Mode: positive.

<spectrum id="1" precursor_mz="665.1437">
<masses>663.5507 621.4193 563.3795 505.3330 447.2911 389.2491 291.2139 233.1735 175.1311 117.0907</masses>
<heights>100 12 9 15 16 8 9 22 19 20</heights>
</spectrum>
Fragments with one fitting formula: 117.0907 C6H13O2+. Elutes at 12.0 min.

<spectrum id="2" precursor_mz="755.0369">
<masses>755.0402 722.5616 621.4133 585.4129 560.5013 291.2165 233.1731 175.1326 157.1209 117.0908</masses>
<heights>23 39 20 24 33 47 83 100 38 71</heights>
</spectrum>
Fragments with one fitting formula: 117.0908 C6H13O2+. Elutes at 9.4 min.

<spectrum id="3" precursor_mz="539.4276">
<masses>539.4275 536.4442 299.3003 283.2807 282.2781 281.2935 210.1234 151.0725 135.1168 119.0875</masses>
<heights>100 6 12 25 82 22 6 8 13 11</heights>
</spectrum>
Best ion formula, uncertain: C32H59O6+. This spectrum alone may not be enough to confirm it. Much of the strong signal is not assigned to this ion. Elutes at 10.6 min.

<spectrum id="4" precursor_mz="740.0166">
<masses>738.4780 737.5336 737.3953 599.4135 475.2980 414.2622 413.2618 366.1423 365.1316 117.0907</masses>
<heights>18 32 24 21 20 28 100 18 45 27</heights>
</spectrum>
Fragments with one fitting formula: 117.0907 C6H13O2+. Elutes at 9.7 min.

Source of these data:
Sample origin: Homo sapiens
MS platform: maXis
Study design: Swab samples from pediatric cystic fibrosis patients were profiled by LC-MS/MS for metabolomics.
Clinical group: pediatric cystic fibrosis
Method: maXis LC-MS/MS
Dataset: Pediatric CF samples
MassIVE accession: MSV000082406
